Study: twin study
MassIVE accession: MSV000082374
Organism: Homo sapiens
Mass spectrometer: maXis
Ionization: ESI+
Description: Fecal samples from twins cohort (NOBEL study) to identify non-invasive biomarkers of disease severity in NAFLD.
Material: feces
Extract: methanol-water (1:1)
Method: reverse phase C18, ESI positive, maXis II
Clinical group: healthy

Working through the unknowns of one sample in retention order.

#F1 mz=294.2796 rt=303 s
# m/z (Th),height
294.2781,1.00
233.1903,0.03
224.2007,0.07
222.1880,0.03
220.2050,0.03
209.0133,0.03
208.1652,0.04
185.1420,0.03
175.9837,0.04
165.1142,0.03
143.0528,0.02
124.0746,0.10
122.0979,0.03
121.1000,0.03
Small ions: 124.0746 C7H10NO+, 121.1000 C9H13+.

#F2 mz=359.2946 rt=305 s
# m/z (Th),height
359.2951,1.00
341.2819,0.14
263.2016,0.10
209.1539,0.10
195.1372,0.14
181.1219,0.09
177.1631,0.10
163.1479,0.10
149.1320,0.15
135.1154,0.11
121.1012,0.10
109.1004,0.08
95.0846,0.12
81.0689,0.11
Losses from the precursor: H2O to 341.2819. Tentative formulas, best first: C24H39O2+ 0.91. If C24H39O2+: fragments: 341.2819 C24H37O+, 195.1372 C12H19O2+, 181.1219 C11H17O2+, 177.1631 C13H21+, 163.1479 C12H19+, 149.1320 C11H17+, 135.1154 C10H15+, 121.1012 C9H13+, 109.1004 C8H13+, 95.0846 C7H11+, 81.0689 C6H9+.

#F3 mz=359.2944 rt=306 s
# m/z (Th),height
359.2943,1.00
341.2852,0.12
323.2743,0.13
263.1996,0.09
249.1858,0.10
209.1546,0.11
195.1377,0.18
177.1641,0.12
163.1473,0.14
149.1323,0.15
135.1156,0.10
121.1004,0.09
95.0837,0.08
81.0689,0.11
Tentatively Lithocholic acid, CC(CCC(=O)O)C1CCC2C3CCC4CC(O)CCC4(C)C3CCC12C (C24H40O3, [M+H-H2O]+). Class: Steroids and steroid derivatives. Confidence 0.53.
Possible structures for C24H40O3 [M+H-H2O]+ (probability): Lithocholic acid, CC(CCC(=O)O)C1CCC2C3CCC4CC(O)CCC4(C)C3CCC12C: 53% | CC(CCC(=O)O)C1CCC2C3CCC4(O)CCCCC4(C)C3CCC12C: 4% | CC(CCC(=O)O)C1CCC2C3CCC4CCCC(O)C4(C)C3CCC12C: 4% | not listed: 39%
Fragment ions: 81.0689 = C6H9+ | 121.1004 = C9H13+ | 135.1156 = C10H15+ | 149.1323 = C11H17+ | 163.1473 = C12H19+ (loss of C12H20O2) | 195.1377 = C12H19O2+ (loss of C12H20) | 263.1996 = C17H27O2+ (loss of C7H12) | 359.2943 = C24H39O2+ (precursor)

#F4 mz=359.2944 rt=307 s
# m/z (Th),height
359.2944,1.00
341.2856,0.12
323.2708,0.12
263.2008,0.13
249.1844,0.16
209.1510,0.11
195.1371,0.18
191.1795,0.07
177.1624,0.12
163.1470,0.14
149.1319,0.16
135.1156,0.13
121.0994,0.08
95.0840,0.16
Tentatively Lithocholic acid, CC(CCC(=O)O)C1CCC2C3CCC4CC(O)CCC4(C)C3CCC12C (C24H40O3, [M+H-H2O]+). Class: Steroids and steroid derivatives. Confidence 0.52.
Possible structures for C24H40O3 [M+H-H2O]+ (probability): Lithocholic acid, CC(CCC(=O)O)C1CCC2C3CCC4CC(O)CCC4(C)C3CCC12C: 52% | CC(CCC(=O)O)C1CCC2C3CCC4(O)CCCCC4(C)C3CCC12C: 4% | CC(CCC(=O)O)C1CCC2C3CCC4CCCC(O)C4(C)C3CCC12C: 4% | not listed: 40%
Fragment ions: 95.0840 = C7H11+ | 121.0994 = C9H13+ | 135.1156 = C10H15+ | 149.1319 = C11H17+ | 163.1470 = C12H19+ (loss of C12H20O2) | 177.1624 = C13H21+ (loss of C11H18O2) | 195.1371 = C12H19O2+ (loss of C12H20) | 323.2708 = C24H35+ (loss of 2 H2O) | 359.2944 = C24H39O2+ (precursor)

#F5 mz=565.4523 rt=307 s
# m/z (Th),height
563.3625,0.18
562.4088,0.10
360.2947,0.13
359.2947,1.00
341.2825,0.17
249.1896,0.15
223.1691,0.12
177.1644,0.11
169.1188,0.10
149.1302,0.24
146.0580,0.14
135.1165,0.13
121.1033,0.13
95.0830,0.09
Small ions: 135.1165 C10H15+.

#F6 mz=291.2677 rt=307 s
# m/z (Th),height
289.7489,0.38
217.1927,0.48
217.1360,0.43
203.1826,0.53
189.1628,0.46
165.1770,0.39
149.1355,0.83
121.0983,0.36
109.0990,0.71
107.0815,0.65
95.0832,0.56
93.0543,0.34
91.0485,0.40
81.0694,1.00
Small ions: 81.0694 C6H9+.

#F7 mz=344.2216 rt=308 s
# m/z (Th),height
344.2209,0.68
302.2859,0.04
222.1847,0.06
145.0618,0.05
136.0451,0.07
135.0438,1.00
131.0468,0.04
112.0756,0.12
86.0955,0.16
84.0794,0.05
[M+H]+ of C21H29NO3; a weak lead is Piperolein B, O=C(CCCCCCC=Cc1ccc2c(c1)OCO2)N1CCCCC1 or something close to it. Class: Benzodioxoles. A better scan would help confirm this. Confidence 0.60.
Possible structures for C21H29NO3 [M+H]+ (probability): Piperolein B, O=C(CCCCCCC=Cc1ccc2c(c1)OCO2)N1CCCCC1: 40% | O=C(CCCCCCCC=Cc1ccc2c(c1)OCO2)N1CCCC1: 3% | not listed: 57%
Fragment ions: 84.0794 = C5H10N+ | 86.0955 = C5H12N+ | 112.0756 = C6H10NO+ | 135.0438 = C8H7O2+ | 222.1847 = C14H24NO+ (loss of C7H6O2) | 344.2209 = C21H30NO3+ (precursor)

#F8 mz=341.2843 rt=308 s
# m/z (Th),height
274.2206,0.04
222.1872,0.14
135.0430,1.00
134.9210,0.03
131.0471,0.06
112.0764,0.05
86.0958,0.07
Ion formula probably C24H37O+. A better scan would help confirm this. Much of the strong signal is not assigned to this ion.

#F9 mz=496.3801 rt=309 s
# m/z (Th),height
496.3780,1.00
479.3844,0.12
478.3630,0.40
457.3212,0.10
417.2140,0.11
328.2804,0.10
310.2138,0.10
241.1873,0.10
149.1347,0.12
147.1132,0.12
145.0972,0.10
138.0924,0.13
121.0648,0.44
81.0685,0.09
Ion formula probably C32H50NO3+. A better scan would help confirm this.

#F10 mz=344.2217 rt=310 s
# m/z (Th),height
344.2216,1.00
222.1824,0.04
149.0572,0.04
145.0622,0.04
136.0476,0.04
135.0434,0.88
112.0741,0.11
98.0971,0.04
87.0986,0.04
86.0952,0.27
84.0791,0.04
[M+H]+ of C21H29NO3; a weak lead is Piperolein B, O=C(CCCCCCC=Cc1ccc2c(c1)OCO2)N1CCCCC1 or something close to it. A better scan would help confirm this. Confidence 0.54.
Possible structures for C21H29NO3 [M+H]+ (probability): Piperolein B, O=C(CCCCCCC=Cc1ccc2c(c1)OCO2)N1CCCCC1: 39% | O=C(CCCCCCCC=Cc1ccc2c(c1)OCO2)N1CCCC1: 4% | not listed: 57%
Fragment ions: 86.0952 = C5H12N+ | 112.0741 = C6H10NO+ | 135.0434 = C8H7O2+ | 344.2216 = C21H30NO3+ (precursor)

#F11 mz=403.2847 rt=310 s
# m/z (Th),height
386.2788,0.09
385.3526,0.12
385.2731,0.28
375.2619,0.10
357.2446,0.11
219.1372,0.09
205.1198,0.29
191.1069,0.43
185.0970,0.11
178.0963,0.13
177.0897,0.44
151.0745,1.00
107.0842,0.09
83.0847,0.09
Ion formula probably C25H39O4+. A better scan would help confirm this.

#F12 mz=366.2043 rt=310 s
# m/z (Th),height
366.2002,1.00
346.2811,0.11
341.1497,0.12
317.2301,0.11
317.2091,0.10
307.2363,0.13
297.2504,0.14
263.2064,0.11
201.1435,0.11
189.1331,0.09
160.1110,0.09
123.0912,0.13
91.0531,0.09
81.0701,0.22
Ion formula C21H29NNaO3+; adduct and structure open. This ion alone may not settle the call.

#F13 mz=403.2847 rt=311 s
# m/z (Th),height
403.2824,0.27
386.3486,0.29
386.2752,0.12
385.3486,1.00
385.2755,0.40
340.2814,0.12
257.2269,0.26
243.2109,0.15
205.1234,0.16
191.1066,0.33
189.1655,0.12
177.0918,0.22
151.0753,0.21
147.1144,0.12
Ion formula probably C25H39O4+. A better scan would help confirm this.

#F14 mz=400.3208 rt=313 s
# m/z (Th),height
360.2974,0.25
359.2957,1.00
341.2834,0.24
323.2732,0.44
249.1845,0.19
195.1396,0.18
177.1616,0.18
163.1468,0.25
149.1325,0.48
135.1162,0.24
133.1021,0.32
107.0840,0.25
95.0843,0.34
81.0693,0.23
Ion formula C26H42NO2+; adduct and structure open. A better scan would help confirm this.

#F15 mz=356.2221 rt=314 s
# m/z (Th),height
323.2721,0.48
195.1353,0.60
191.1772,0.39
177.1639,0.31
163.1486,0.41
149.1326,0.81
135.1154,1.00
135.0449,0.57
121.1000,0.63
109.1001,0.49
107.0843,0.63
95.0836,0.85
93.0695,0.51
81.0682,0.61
Ion formula C22H30NO3+; adduct and structure open. A better scan would help confirm this.

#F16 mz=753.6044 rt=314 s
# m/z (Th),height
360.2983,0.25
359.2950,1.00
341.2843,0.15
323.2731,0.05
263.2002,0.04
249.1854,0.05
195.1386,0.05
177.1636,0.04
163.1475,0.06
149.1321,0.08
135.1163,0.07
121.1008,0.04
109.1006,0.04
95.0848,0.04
Ion formula C48H81O6+; adduct and structure open.

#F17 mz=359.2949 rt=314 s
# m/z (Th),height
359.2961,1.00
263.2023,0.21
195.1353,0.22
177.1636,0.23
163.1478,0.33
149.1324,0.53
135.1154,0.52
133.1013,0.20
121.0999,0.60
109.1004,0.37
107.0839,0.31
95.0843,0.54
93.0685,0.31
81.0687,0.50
Small ions: 121.0999 C9H13+, 109.1004 C8H13+.

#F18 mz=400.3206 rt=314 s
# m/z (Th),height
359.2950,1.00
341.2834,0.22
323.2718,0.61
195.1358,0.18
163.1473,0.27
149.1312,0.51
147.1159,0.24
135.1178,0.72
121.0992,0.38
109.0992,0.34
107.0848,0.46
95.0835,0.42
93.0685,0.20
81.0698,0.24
Ion formula C26H42NO2+; adduct and structure open.

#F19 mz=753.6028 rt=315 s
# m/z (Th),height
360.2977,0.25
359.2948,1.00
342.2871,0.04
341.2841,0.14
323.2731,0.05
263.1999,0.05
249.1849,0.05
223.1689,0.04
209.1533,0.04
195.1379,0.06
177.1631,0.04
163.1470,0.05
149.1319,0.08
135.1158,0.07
Ion formula C48H81O6+; adduct and structure open. A better scan would help confirm this.

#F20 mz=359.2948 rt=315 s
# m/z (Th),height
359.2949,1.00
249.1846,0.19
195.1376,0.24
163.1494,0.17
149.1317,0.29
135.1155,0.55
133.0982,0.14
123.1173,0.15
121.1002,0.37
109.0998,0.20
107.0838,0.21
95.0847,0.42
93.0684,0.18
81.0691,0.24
Tentative formulas, best first: C24H39O2+ 0.77. If C24H39O2+: fragments: 195.1376 C12H19O2+, 149.1317 C11H17+, 135.1155 C10H15+, 121.1002 C9H13+, 109.0998 C8H13+, 95.0847 C7H11+, 93.0684 C7H9+, 81.0691 C6H9+.

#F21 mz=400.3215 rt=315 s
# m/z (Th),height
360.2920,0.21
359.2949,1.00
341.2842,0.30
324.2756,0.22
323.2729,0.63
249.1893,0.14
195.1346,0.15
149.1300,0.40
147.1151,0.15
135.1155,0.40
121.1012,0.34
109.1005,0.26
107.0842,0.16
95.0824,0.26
Ion formula C26H42NO2+; adduct and structure open. A better scan would help confirm this.

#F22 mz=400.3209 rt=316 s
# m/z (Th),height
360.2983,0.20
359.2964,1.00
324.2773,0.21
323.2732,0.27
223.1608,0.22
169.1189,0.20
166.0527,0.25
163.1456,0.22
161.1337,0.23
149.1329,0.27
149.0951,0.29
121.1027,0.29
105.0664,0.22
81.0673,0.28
Ion formula C26H42NO2+; adduct and structure open. A better scan would help confirm this. Much of the strong signal is not assigned to this ion.

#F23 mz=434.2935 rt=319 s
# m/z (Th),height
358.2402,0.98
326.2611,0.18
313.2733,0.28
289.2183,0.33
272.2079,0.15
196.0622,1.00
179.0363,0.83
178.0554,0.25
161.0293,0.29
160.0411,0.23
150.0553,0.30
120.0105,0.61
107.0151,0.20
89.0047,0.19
[M+H]+ of C22H43NO5S; a weak lead is CCCCCCCCCCCCCCCC(=O)NC(CSCC(O)CO)C(=O)O or something close to it. Class: Carboxylic acids and derivatives. Confidence 0.58.
Possible structures for C22H43NO5S [M+H]+ (probability): CCCCCCCCCCCCCCCC(=O)NC(CSCC(O)CO)C(=O)O: 58% | CCCCCCCCCCCCCCCC(=O)NC(CSC(CO)CO)C(=O)O: 4% | not listed: 38%
Fragment ions: 89.0047 = C3H5OS+ | 107.0151 = C3H7O2S+ | 120.0105 = C3H6NO2S+ | 160.0411 = C6H10NO2S+ | 161.0293 = C9H7NS+• | 179.0363 = C6H11O4S+ | 196.0622 = C6H14NO4S+ | 289.2183 = C16H33O2S+ (loss of C6H11NO3)

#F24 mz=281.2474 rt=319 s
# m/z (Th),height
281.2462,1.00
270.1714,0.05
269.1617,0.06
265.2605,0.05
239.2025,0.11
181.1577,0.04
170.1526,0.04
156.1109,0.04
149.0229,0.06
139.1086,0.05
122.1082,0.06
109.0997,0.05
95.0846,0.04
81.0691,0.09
Ion formula probably C18H33O2+.

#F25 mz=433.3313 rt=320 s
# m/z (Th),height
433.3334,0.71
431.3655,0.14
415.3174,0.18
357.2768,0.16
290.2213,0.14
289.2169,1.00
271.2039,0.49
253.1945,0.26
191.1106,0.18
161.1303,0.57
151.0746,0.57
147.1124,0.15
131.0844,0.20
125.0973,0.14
Small ions: 151.0746 C9H11O2+, 147.1124 C6H15N2O2+, 131.0844 C10H11+.

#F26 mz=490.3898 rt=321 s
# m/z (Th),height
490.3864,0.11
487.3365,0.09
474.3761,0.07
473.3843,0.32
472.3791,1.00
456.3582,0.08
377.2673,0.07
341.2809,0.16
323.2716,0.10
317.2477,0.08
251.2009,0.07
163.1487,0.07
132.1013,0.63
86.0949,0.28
Ion C30H52NO4+, likely [M+H]+ of C30H51NO4; structure open.

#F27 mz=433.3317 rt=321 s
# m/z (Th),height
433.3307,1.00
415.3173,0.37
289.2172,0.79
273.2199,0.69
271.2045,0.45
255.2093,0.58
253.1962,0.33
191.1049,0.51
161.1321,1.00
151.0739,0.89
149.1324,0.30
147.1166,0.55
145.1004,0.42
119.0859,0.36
Ion formula probably C27H45O4+. Confidence 0.84.
Possible structures for C27H44O4 [M+H]+ (probability): Gitogenin, CC1CCC2(OC1)OC1CC3C4CCC5CC(O)C(O)CC5(C)C4CCC3(C)C1C2C: 21% | CC1CCC2(OC1)OC1CC3C4CC(O)C5CCC(O)CC5(C)C4CCC3(C)C1C2C: 6% | CC1CCC2(OC1)OC1CC3C4CCC5CCCC(O)(O)C5(C)C4CCC3(C)C1C2C: 5% | CC1CCC2(OC1)OC1CC3C4CCC5C(O)C(O)CCC5(C)C4CCC3(C)C1C2C: 4% | CC1CCC2(OC1)OC1CC3C4CCC5CC(O)(O)CCC5(C)C4CCC3(C)C1C2C: 3% | not listed: 61%
Fragment ions: 145.1004 = C11H13+ | 147.1166 = C11H15+ | 149.1324 = C11H17+ | 151.0739 = C9H11O2+ | 161.1321 = C12H17+ | 191.1049 = C12H15O2+ | 255.2093 = C19H27+ (loss of C8H18O4) | 271.2045 = C19H27O+ (loss of C8H18O3) | 273.2199 = C19H29O+ (loss of C8H16O3) | 415.3173 = C27H43O3+ (loss of H2O) | 433.3307 = C27H45O4+ (precursor)

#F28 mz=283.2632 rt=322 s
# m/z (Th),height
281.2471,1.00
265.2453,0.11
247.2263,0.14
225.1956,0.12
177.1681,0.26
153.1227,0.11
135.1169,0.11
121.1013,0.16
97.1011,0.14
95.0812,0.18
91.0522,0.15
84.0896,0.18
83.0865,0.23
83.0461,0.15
Ion formula probably C18H35O2+.

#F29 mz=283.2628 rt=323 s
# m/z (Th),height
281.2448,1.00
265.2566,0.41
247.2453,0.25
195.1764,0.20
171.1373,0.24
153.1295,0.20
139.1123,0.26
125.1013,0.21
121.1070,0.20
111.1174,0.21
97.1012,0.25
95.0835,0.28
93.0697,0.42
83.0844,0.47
Ion formula C18H35O2+; adduct and structure open.
